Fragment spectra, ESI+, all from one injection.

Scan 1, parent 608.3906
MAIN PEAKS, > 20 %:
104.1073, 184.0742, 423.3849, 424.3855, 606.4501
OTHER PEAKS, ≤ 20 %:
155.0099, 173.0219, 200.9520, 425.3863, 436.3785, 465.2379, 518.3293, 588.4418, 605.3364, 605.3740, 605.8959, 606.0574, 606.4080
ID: Tentatively the lipid LPS 24:1 (C30H58NO9P, [M+H]+). Eluted at 517 s.
Annotated peaks: 104.1073: C5H14NO+; 155.0099: C3H8O5P+; 173.0219: C3H10O6P+; 184.0742: C5H15NO4P+; 423.3849: C27H51O3+ (loss of C3H8NO6P); 436.3785: C27H50NO3+ (loss of C3H9O6P)

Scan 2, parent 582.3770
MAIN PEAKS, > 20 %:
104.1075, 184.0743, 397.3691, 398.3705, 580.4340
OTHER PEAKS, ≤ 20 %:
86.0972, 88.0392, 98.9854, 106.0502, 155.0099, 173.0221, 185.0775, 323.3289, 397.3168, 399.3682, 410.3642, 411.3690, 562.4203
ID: Tentatively the lipid LPS 22:0 (C28H56NO9P, [M+H]+). Eluted at 511 s.
Annotated peaks: 86.0972: C5H12N+; 88.0392: C3H6NO2+; 98.9854: H4O4P+; 104.1075: C5H14NO+; 106.0502: C3H8NO3+; 155.0099: C3H8O5P+; 173.0221: C3H10O6P+; 184.0743: C5H15NO4P+; 397.3691: C25H49O3+ (loss of C3H8NO6P); 410.3642: C25H48NO3+ (loss of C3H9O6P)

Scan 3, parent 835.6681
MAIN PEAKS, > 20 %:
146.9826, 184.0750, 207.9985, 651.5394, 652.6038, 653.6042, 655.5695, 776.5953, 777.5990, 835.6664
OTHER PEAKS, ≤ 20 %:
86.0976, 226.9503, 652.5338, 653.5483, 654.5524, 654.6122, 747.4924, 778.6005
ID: Ion C47H93N2NaO6P+, likely [M+Na]+ of C47H93N2O6P; structure open. Likely class: Sphingolipids. Eluted at 528 s.
Annotated peaks: 86.0976: C5H12N+; 146.9826: C2H5NaO4P+; 207.9985: C3H8NNaO6P+; 652.5338: C38H73N2O4P+•; 776.5953: C44H84NNaO6P+ (loss of C3H9N); 835.6664: precursor

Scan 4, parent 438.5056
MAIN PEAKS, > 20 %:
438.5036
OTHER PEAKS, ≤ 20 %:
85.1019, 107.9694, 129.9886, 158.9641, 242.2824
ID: Tentative composition C30H64N+. A better scan would help confirm this. Eluted at 724 s.

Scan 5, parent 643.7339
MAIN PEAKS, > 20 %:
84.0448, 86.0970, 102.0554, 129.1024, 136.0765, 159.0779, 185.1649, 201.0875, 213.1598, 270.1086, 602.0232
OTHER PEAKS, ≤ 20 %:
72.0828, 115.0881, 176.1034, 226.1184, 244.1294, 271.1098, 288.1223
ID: Low-mass fragments fit 136.0765 C8H10NO+, 129.1024 C6H13N2O+, 102.0554 C4H8NO2+, 86.0970 C5H12N+, 84.0448 C4H6NO+. Eluted at 196 s.

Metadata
Source: Mus musculus
Instrument: impact
Preparation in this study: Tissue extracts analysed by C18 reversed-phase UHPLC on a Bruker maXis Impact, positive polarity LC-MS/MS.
Run details: treatment: Candida colonization; material: vagina; method: C18 RP-UHPLC positive maXis Impact
Tags: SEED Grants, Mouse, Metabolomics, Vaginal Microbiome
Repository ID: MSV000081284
